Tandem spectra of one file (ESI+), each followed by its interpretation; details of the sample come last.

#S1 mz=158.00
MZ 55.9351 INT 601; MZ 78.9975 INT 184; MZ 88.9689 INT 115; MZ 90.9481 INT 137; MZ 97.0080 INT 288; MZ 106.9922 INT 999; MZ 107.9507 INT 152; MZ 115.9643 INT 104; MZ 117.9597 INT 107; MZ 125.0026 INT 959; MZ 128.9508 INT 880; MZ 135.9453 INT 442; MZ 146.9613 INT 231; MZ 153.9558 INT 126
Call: Reads as inorganic or metal-containing ion. (p = 0.80). Retention 160 s.

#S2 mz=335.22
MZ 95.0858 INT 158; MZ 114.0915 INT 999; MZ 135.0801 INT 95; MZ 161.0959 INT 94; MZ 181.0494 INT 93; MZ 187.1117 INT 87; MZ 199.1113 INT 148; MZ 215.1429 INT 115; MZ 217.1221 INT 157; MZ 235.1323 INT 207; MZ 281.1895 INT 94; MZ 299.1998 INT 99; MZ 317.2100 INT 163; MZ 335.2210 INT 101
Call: Small ions: 114.0915 C6H12NO+, 95.0858 C7H11+. Formula: undetermined. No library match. Retention 161 s.

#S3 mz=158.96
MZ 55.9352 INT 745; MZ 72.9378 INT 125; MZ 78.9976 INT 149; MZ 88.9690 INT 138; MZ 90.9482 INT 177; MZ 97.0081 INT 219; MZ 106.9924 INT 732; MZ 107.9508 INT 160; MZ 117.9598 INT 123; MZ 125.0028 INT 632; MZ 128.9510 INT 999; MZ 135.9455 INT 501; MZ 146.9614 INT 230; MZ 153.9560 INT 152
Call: Reads as inorganic or metal-containing ion. (p = 0.80). Retention 161 s.

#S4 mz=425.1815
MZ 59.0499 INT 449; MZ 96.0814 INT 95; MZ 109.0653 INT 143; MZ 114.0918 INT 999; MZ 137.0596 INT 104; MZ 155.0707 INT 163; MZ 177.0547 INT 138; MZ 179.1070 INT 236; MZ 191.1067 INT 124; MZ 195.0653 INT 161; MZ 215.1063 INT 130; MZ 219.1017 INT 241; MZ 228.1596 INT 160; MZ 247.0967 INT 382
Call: Small ions: 155.0707 C8H11O3+, 114.0918 C6H12NO+, 109.0653 C7H9O+, 96.0814 C6H10N+. Formula: undetermined. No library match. Retention 162 s.

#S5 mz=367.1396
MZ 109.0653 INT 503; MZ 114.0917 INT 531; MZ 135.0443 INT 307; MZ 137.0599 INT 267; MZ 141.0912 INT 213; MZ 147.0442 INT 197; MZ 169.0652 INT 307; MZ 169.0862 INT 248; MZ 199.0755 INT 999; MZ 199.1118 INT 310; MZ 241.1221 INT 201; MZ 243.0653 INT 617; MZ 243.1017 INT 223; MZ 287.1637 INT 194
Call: Small ions: 169.0862 C9H13O3+, 141.0912 C8H13O2+, 137.0599 C8H9O2+, 114.0917 C6H12NO+, 109.0653 C7H9O+. Formula: undetermined. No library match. Retention 163 s.

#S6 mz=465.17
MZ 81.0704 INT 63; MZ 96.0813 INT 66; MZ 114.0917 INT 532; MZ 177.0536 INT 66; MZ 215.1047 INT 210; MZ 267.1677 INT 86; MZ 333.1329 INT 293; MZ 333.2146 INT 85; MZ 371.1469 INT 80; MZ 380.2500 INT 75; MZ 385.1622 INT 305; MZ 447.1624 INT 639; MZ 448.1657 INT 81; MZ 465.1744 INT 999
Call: Small ions: 114.0917 C6H12NO+, 96.0813 C6H10N+, 81.0704 C6H9+. Formula: undetermined. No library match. Retention 163 s.

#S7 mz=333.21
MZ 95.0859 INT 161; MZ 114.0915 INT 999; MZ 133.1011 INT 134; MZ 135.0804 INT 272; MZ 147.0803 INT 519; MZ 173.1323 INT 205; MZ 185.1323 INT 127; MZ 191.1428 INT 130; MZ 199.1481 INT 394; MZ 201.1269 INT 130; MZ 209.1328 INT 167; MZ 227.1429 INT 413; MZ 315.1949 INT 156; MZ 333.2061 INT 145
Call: Small ions: 173.1323 C13H17+, 133.1011 C10H13+, 114.0915 C6H12NO+, 95.0859 C7H11+. Formula: undetermined. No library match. Retention 164 s.

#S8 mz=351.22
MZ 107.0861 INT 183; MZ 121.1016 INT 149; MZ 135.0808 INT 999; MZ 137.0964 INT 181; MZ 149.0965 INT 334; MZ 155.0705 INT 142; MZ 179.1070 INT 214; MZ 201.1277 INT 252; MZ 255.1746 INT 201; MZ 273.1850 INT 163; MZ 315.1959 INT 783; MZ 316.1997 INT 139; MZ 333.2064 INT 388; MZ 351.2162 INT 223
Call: Small ions: 149.0965 C10H13O+, 137.0964 C9H13O+, 135.0808 C9H11O+, 107.0861 C8H11+. Formula: undetermined. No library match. Retention 164 s.

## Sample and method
Organism or sample type: Euphorbiaceae
MS platform: Q-Exactive Plus
Preparation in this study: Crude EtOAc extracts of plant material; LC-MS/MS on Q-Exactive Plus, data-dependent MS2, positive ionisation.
Material: plant crude extract
Extract: ethyl acetate
Method: Q-Exactive Plus, ddMS2, positive mode
Setting: New Caledonia
Study: New Caledonian Euphorbiaceae part2
MassIVE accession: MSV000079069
